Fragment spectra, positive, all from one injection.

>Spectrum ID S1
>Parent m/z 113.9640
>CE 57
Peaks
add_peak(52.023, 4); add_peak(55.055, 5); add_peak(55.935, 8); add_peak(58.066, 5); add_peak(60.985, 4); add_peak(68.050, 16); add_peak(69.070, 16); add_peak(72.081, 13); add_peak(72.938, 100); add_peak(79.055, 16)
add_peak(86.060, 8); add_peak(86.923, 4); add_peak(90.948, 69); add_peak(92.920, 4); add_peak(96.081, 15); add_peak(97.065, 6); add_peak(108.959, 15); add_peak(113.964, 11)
Probably not a sample metabolite as such: iron adduct ion, FeC2H4NO+. Estimated probability 0.97. Elutes at 42 s.

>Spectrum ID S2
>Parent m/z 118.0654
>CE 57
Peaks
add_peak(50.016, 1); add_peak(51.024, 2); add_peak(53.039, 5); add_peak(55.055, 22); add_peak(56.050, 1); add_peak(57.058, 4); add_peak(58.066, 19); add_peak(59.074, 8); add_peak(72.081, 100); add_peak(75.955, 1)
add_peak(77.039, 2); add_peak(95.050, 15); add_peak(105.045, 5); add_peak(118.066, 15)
Composition C8H8N+; not identified further. Some main peaks are unassigned, so the spectrum may be mixed. The spectrum may be mixed. Elutes at 44 s.

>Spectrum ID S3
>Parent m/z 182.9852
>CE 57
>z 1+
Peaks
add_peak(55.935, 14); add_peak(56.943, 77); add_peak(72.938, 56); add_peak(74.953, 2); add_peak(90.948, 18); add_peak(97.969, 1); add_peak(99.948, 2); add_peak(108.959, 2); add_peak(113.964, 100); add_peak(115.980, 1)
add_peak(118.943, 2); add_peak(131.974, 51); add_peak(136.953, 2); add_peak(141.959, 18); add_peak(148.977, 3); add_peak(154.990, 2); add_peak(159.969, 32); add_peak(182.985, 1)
Reads as inorganic or metal-containing ion. Estimated probability 0.80. Elutes at 42 s.

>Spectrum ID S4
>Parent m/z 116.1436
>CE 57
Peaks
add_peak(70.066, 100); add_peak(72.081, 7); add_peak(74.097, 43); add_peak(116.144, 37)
Likely formula C7H17N ([M+H]+, ion C7H18N+). Some main peaks are unassigned, so the spectrum may be mixed. The spectrum may be mixed. Elutes at 42 s.

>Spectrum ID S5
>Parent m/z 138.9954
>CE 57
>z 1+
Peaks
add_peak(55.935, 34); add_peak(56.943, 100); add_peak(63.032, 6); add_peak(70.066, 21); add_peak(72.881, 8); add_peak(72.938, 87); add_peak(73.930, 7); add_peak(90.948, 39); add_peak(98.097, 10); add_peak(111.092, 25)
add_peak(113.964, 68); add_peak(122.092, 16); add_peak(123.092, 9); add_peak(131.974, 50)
Reads as inorganic or metal-containing ion. Estimated probability 0.80. Elutes at 40 s.

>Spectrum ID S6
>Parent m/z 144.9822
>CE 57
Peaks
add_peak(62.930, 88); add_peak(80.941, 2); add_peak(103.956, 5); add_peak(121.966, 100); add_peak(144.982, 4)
Reads as inorganic or metal-containing ion. Estimated probability 0.80. Elutes at 43 s.

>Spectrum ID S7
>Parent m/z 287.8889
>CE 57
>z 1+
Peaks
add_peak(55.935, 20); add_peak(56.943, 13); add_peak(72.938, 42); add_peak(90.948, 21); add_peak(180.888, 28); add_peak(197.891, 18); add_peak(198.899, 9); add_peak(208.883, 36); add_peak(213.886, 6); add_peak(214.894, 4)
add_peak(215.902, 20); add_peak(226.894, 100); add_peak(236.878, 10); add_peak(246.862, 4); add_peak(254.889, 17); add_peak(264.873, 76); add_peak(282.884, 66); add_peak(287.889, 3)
Reads as inorganic or metal-containing ion. Estimated probability 0.80. Elutes at 41 s.

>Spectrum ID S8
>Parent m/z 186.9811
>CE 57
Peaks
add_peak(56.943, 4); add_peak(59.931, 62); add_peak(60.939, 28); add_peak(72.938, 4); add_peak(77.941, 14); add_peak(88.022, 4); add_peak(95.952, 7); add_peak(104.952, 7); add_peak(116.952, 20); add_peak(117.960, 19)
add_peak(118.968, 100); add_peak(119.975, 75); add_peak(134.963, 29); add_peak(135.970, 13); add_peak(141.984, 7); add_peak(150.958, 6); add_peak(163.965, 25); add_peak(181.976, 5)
Reads as inorganic or metal-containing ion. Estimated probability 0.80. Elutes at 42 s.

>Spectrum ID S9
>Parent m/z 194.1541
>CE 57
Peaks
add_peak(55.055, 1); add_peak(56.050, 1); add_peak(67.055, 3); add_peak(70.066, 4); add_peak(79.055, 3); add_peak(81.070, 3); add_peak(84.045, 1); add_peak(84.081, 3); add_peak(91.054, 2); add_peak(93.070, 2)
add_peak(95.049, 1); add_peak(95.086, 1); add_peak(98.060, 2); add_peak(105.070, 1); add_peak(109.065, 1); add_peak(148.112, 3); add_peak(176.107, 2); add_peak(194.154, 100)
Likely formula C12H19NO ([M+H]+, ion C12H20NO+). Estimated probability 0.82. Elutes at 44 s.
Annotated peaks: 194.154 = C12H20NO+ precursor; 148.112 = C10H14N+; 109.065 = C7H9O+; 105.070 = C8H9+; 98.060 = C5H8NO+; 95.086 = C7H11+; 95.049 = C6H7O+; 93.070 = C7H9+; 91.054 = C7H7+; 84.081 = C5H10N+; 84.045 = C4H6NO+; 81.070 = C6H9+; 79.055 = C6H7+; 70.066 = C4H8N+; 67.055 = C5H7+; 56.050 = C3H6N+; 55.055 = C4H7+
Ranked candidates for C12H19NO [M+H]+: 1-azatricyclo[7.3.1.05,13]tridecan-2-one, O=C1CCC2CCCC3CCCN1C32, p=0.15; 4-methyl-9-azatricyclo[7.3.0.03,5]dodecan-8-one, CC1C2CCC(=O)N3CCCC3CC12, p=0.06; C=CCC1CCCC(=O)N2CCCC12, p=0.05; none of these, p=0.74

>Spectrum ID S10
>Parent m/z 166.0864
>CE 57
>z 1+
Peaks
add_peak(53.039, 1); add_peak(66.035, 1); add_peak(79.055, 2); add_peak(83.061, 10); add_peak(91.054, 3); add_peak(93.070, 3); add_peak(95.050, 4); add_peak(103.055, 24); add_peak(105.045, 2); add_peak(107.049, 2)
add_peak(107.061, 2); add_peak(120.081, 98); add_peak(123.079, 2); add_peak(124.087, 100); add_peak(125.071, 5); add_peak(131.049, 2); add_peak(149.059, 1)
[M+H]+ of C9H11NO2, probably Phenylalanine, NC(Cc1ccccc1)C(=O)O. Likely class: Carboxylic acids and derivatives. Estimated probability 0.89. Elutes at 42 s.
Annotated peaks: 120.081 = C8H10N+ phenylalanine immonium; 103.055 = C8H7+; 95.050 = C6H7O+
Ranked candidates for C9H11NO2 [M+H]+: Phenylalanine, NC(Cc1ccccc1)C(=O)O, p=0.89; none of these, p=0.11

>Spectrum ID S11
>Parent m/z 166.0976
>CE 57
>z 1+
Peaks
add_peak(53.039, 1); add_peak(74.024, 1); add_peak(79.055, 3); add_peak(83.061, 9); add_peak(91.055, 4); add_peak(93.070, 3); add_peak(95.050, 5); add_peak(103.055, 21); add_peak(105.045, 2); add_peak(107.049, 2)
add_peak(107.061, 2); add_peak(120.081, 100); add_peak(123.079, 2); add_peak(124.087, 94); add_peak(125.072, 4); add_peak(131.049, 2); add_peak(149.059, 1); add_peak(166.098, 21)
Likely formula C8H11N3O ([M+H]+, ion C8H12N3O+). Elutes at 42 s.

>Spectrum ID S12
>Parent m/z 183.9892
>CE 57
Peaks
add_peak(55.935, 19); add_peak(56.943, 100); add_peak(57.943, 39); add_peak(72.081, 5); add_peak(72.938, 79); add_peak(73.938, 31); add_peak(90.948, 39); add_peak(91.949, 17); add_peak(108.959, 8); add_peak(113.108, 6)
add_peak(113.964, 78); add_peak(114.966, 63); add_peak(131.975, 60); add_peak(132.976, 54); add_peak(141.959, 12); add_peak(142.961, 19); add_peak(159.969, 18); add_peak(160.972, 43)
Reads as inorganic or metal-containing ion. Estimated probability 0.80. Elutes at 43 s.

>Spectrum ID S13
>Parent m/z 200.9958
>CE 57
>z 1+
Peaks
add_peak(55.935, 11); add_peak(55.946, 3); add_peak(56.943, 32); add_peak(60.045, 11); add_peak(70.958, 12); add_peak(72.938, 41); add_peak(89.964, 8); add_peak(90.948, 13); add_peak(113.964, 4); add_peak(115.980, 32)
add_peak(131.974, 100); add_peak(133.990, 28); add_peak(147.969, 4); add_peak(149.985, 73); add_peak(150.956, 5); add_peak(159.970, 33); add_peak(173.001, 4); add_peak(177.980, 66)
Reads as inorganic or metal-containing ion. Estimated probability 0.80. Elutes at 41 s.

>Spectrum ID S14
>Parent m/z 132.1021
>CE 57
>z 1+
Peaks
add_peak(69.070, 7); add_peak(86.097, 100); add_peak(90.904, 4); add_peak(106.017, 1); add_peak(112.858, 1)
Likely formula C6H13NO2 ([M+H]+, ion C6H14NO2+). Likely class: Carboxylic acids and derivatives. Estimated probability 0.83. Elutes at 40 s.
Annotated peaks: 86.097 = C5H12N+; 69.070 = C5H9+
Ranked candidates for C6H13NO2 [M+H]+: Norleucine, CCCCC(N)C(=O)O, p=0.30; Leucine, CC(C)CC(N)C(=O)O, p=0.10; none of these, p=0.60

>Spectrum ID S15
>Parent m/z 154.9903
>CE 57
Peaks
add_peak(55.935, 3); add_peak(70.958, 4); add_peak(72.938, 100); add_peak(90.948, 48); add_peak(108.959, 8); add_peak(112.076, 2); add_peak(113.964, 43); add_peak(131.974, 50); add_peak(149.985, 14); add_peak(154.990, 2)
Reads as inorganic or metal-containing ion. Estimated probability 0.80. Elutes at 42 s.

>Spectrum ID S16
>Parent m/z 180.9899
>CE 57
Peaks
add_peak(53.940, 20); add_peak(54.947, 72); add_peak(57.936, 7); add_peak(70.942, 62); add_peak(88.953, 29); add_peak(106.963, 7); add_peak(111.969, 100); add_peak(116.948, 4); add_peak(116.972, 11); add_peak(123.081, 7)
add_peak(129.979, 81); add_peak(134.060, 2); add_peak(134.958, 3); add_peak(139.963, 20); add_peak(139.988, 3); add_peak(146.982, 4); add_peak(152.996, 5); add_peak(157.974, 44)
Reads as inorganic or metal-containing ion. Estimated probability 0.80. Elutes at 41 s.

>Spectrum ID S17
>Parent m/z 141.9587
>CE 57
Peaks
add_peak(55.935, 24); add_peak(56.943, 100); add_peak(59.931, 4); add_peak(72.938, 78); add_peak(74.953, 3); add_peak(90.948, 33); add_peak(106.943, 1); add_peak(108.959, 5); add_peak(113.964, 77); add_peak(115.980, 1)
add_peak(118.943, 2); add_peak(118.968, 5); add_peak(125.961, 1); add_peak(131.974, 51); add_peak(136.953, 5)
Reads as inorganic or metal-containing ion. Estimated probability 0.80. Elutes at 43 s.

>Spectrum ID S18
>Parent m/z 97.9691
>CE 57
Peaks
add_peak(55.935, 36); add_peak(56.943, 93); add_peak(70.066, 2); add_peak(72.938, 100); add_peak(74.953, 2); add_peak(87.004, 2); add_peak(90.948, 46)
Reads as inorganic or metal-containing ion. Estimated probability 0.80. Elutes at 43 s.

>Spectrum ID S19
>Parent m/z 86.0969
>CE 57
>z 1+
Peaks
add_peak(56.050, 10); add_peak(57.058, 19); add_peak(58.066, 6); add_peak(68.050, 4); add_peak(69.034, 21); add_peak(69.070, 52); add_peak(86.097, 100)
Likely formula C5H11N ([M+H]+, ion C5H12N+). Estimated probability 0.80. Elutes at 41 s.
Annotated peaks: 86.097 = C5H12N+ precursor; 69.070 = C5H9+; 58.066 = C3H8N+; 56.050 = C3H6N+
Ranked candidates for C5H11N [M+H]+: pentan-2-imine, CCCC(C)=N, p=0.07; Piperidine, C1CCNCC1, p=0.07; none of these, p=0.86

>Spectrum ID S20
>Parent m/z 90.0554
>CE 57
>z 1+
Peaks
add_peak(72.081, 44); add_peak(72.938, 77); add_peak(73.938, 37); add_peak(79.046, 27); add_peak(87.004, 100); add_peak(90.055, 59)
Composition C3H8NO2+; not identified further. This scan alone may not settle the call. Some main peaks are unassigned, so the spectrum may be mixed. Elutes at 42 s.

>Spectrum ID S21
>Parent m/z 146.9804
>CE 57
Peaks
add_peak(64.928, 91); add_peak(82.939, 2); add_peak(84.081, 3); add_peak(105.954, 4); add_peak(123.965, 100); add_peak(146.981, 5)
Reads as inorganic or metal-containing ion. Estimated probability 0.80. Elutes at 44 s.

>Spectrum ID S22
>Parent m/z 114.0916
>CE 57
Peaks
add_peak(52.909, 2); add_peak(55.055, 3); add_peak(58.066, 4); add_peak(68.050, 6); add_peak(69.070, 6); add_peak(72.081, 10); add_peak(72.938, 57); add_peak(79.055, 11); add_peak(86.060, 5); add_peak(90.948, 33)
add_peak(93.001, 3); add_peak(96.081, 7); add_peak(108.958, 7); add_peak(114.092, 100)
Tentative composition C6H12NO+. The spectrum may be mixed. Elutes at 44 s.

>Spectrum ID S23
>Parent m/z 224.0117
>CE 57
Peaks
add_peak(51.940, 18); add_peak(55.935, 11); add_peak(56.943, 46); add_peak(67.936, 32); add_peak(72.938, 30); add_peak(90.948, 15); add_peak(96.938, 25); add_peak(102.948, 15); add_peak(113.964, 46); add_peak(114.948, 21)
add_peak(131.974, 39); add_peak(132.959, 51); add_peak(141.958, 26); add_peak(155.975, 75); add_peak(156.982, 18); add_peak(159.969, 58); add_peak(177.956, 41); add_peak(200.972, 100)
Reads as inorganic or metal-containing ion. Estimated probability 0.80. Elutes at 44 s.

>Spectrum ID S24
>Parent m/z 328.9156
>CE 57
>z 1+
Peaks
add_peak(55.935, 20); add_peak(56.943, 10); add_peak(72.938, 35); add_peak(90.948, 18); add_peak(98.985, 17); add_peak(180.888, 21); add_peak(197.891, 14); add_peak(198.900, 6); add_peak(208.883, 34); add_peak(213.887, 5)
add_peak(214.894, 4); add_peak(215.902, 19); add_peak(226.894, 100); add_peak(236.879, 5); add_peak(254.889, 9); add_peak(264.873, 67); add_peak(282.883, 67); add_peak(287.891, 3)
Reads as inorganic or metal-containing ion. Estimated probability 0.80. Elutes at 44 s.

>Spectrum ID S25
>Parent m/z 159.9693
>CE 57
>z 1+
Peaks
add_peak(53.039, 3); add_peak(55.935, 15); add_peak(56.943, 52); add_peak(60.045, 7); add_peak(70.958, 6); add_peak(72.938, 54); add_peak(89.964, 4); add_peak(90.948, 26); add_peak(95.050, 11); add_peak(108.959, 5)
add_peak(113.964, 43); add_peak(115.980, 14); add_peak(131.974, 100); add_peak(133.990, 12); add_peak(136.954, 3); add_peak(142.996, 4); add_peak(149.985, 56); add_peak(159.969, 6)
Reads as inorganic or metal-containing ion. Estimated probability 0.80. Elutes at 41 s.

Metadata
Mass spectrometer: Thermo Q Exactive HF hybrid Orbitrap
Run type: blank
Title: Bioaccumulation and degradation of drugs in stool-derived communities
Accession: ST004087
